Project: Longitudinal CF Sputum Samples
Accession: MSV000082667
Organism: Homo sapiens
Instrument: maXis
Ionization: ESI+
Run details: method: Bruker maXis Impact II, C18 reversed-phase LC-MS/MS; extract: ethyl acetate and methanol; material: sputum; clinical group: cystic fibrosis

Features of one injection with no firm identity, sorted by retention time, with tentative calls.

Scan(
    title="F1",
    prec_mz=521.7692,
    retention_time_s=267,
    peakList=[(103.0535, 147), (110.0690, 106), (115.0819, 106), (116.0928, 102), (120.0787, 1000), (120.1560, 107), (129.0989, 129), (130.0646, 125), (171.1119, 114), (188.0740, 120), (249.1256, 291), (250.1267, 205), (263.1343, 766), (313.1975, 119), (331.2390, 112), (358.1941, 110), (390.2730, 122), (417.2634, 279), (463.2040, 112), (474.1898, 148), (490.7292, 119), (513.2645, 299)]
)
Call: By mass alone: 171.1119 C8H15N2O2+, 130.0646 C9H8N+, 103.0535 C8H7+. No formula scored well. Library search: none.

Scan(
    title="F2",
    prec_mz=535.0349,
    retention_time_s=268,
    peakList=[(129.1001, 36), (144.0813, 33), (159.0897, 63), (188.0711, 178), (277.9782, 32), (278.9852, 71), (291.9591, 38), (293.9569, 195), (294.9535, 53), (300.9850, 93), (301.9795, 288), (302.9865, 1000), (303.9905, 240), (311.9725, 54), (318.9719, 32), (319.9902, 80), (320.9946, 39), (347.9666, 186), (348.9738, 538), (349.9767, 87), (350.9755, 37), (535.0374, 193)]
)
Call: Candidate ion formulas, none certain: C14H21N2O16P2+ (91% of fragment height). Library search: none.

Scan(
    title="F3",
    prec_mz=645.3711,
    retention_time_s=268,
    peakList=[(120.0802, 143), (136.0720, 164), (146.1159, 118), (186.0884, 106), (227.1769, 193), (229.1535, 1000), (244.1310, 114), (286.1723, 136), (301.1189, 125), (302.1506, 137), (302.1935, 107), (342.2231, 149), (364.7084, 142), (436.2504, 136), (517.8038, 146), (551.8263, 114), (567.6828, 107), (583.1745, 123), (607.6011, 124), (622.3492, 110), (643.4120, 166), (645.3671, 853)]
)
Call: By mass alone: 120.0802 C8H10N+. No formula scored well. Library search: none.

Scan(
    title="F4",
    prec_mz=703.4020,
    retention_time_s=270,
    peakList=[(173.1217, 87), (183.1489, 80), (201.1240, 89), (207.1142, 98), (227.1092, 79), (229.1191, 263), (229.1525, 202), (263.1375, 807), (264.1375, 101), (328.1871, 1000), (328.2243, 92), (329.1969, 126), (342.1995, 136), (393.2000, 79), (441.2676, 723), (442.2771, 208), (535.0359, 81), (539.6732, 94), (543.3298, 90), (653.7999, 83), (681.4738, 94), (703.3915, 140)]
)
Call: C35H55N6O9+; most likely C35H54N6O9 as [M+H]+. No structure assigned. A better scan would help confirm this.
Assigned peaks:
m/z 183.1489 C10H19N2O+
m/z 229.1191 C11H13N6+
m/z 229.1525 C11H21N2O3+
m/z 263.1375 C14H19N2O3+
m/z 264.1375 C18H18NO+
m/z 328.2243 C21H30NO2+
m/z 329.1969 C20H27NO3+•
m/z 342.1995 C16H28N3O5+
m/z 441.2676 C21H37N4O6+
m/z 703.3915 C35H55N6O9+ precursor

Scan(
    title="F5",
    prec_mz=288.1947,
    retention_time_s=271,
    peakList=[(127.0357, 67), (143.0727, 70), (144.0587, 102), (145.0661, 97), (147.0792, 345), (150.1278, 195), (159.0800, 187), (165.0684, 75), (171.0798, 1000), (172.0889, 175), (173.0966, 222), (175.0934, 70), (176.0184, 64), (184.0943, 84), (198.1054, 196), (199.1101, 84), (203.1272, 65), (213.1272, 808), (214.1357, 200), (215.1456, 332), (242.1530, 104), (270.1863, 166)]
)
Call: Composition C18H26NO2+; not identified further. A better scan would help confirm this.

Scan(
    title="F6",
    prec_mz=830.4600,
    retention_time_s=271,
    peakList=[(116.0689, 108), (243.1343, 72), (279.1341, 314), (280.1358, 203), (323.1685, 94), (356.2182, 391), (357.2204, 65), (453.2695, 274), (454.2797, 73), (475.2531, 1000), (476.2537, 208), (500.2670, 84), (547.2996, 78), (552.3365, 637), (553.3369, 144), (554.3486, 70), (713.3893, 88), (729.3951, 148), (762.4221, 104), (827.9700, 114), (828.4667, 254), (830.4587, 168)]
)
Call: Tentative composition C39H65N7NaO11+. Another ion of the same compound would help confirm this.

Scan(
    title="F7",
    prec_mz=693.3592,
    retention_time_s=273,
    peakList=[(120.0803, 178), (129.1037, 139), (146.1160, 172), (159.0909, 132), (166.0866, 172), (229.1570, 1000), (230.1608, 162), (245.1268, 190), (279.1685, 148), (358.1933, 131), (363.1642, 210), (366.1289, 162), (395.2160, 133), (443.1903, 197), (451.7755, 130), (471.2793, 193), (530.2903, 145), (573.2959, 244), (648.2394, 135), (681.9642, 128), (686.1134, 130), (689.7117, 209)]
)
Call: Tentative composition C36H49N6O8+. Another ion of the same compound would help confirm this.
Assigned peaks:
m/z 120.0803 C8H10N+
m/z 146.1160 C7H16NO2+
m/z 159.0909 C10H11N2+
m/z 229.1570 C16H21O+
m/z 245.1268 C14H17N2O2+
m/z 279.1685 C15H23N2O3+
m/z 358.1933 C14H26N6O5+•
m/z 363.1642 C17H23N4O5+
m/z 443.1903 C22H27N4O6+
m/z 471.2793 C22H39N4O7+
m/z 530.2903 C34H36N5O+
m/z 573.2959 C35H37N6O2+

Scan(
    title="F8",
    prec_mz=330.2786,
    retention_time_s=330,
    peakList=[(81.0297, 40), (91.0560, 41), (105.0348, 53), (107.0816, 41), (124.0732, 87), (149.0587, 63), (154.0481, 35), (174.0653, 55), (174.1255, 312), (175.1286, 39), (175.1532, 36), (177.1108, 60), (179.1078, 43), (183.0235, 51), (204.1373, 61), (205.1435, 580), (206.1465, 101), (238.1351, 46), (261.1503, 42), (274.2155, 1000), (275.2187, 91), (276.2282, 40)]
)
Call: Tentative composition C22H36NO+. A better scan would help confirm this.
Assigned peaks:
m/z 204.1373 C13H18NO+
m/z 274.2155 C18H28NO+ loss of C4H8

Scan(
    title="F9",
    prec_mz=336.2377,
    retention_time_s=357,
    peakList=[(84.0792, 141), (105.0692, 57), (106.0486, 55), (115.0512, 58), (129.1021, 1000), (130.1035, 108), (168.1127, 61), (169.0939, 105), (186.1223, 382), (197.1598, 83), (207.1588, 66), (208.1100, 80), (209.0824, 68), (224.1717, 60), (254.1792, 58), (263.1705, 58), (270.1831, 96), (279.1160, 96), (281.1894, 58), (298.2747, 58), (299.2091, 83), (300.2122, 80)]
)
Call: By mass alone: 106.0486 C3H8NO3+, 105.0692 C8H9+. No formula scored well. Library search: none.

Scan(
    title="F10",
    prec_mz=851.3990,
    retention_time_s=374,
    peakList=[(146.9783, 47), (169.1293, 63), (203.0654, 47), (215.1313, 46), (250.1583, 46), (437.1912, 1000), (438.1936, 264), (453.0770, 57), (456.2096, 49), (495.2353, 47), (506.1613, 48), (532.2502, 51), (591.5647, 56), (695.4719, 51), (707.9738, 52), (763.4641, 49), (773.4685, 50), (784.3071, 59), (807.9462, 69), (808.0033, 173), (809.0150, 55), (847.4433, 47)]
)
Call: Tentative composition C48H60NaO12+. A better scan would help confirm this.
Assigned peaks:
m/z 437.1912 C24H30NaO6+
m/z 495.2353 C29H35O7+

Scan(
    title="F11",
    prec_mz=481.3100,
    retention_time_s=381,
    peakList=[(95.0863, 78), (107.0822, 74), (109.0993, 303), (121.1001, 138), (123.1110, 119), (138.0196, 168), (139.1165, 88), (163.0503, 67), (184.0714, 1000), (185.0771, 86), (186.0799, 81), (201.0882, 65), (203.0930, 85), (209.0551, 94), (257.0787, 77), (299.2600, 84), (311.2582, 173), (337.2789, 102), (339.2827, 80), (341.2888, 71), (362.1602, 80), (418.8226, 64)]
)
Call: Tentative composition C23H47NO7P+. What was isolated is the M+1 isotope of that ion.

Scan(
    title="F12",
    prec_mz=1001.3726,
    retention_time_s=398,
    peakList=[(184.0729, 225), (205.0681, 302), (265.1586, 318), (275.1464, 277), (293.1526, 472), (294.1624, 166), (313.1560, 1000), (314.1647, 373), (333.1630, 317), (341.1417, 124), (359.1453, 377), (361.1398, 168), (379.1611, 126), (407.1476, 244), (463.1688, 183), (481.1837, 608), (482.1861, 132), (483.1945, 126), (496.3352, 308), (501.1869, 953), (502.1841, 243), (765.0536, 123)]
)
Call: Tentative composition C50H63F6O10S2+.
Assigned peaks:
m/z 205.0681 C9H14FO2S+
m/z 313.1560 C23H21O+

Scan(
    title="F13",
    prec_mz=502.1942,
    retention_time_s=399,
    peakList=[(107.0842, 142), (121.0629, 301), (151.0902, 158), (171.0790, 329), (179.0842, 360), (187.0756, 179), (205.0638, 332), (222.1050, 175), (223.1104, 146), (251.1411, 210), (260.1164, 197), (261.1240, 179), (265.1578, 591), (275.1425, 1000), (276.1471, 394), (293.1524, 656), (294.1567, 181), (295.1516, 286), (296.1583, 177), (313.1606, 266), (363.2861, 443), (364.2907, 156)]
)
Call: Likely Fluticasone propionate, CCC(=O)OC1(C(=O)SCF)C(C)CC2C3CC(F)C4=CC(=O)C=CC4(C)C3(F)C(O)CC21C (C25H31F3O5S, [M+H]+). What was isolated is the M+1 isotope of that ion.

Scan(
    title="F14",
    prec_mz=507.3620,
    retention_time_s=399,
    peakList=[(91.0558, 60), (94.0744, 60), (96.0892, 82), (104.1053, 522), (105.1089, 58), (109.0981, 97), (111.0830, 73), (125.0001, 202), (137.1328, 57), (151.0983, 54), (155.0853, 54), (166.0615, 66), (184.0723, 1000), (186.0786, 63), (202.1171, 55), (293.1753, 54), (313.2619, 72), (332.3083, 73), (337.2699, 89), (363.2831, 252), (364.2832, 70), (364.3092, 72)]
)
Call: Tentative composition C26H53NO6P+. What was isolated is the M+1 isotope of that ion.

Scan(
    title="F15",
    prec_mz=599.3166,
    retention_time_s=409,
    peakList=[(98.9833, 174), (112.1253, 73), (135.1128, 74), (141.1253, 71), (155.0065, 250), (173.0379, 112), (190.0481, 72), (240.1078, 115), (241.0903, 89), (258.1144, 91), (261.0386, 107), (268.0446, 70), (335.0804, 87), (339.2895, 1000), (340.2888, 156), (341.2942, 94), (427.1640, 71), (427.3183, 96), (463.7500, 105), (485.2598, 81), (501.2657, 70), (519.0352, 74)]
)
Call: Tentative composition C27H52O12P+. A better scan would help confirm this.

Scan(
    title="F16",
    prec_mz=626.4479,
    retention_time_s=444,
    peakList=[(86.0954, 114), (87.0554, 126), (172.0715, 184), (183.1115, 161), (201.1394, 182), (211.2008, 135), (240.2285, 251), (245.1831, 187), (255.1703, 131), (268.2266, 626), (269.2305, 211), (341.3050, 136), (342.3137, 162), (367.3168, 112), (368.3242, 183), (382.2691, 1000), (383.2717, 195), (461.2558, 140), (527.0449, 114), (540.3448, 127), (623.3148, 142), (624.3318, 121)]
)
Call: By mass alone: 87.0554 C3H7N2O+, 86.0954 C5H12N+. No formula scored well. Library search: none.

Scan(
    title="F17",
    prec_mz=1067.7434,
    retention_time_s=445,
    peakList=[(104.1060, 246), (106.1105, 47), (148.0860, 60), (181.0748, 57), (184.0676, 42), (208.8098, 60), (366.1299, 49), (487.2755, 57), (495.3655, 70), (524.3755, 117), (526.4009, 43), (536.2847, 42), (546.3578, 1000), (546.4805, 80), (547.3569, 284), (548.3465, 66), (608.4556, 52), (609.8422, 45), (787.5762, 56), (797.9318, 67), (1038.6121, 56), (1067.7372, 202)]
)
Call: By mass alone: 148.0860 C8H10N3+, 104.1060 C5H14NO+. Possible markers: 104.1060 (choline). No formula scored well. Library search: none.

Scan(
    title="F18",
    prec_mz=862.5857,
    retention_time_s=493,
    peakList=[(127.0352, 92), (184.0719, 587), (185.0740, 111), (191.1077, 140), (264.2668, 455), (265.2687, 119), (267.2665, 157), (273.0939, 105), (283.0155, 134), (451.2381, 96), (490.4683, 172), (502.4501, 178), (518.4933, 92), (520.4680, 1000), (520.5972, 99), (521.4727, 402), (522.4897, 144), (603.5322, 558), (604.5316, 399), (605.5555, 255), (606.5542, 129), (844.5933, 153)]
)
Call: No formula scored well. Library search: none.

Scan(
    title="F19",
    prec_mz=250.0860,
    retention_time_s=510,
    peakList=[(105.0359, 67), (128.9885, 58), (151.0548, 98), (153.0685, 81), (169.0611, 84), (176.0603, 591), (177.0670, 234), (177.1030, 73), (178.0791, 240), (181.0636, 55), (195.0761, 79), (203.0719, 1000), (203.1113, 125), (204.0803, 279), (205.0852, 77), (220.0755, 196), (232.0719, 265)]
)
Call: Tentative composition C16H12NO2+. This spectrum alone may not be enough to confirm it.
Assigned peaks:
m/z 153.0685 C12H9+ loss of C4H3NO2
m/z 176.0603 C14H8+•
m/z 181.0636 C13H9O+ loss of C3H3NO
m/z 203.0719 C15H9N+•
m/z 204.0803 C15H10N+ loss of CH2O2

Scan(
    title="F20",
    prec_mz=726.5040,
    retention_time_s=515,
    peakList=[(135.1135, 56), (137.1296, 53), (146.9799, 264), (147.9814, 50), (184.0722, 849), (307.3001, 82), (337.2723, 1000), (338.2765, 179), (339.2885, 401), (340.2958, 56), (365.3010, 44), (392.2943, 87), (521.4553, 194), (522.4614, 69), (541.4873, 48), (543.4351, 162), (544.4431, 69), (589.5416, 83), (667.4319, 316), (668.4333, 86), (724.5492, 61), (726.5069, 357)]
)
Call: C40H73NO8P+; most likely C40H72NO8P as [M+H]+. No structure assigned.
Assigned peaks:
m/z 184.0722 C5H15NO4P+
m/z 337.2723 C21H37O3+
m/z 339.2885 C21H39O3+
m/z 667.4319 C37H64O8P+ loss of C3H9N
m/z 726.5069 C40H73NO8P+ precursor

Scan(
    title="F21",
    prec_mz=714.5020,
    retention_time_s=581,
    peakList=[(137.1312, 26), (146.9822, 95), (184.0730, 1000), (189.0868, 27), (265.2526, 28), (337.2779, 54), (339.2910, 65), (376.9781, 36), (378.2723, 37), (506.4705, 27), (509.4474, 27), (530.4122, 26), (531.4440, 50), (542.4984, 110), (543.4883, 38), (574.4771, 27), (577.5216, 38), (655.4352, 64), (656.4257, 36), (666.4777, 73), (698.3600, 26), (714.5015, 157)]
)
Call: Tentative composition C37H74NNaO8P+. Class: Glycerophospholipids.
Assigned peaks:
m/z 666.4777 C36H70NNaO6P+ loss of CH4O2
m/z 714.5015 C37H74NNaO8P+ precursor

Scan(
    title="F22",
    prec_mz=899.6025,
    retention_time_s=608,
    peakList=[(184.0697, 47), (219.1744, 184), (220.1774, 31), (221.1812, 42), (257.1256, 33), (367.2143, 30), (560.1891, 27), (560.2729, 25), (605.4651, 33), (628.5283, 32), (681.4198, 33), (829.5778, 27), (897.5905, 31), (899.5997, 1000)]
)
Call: Tentative composition C56H83O9+. Another ion of the same compound would help confirm this.
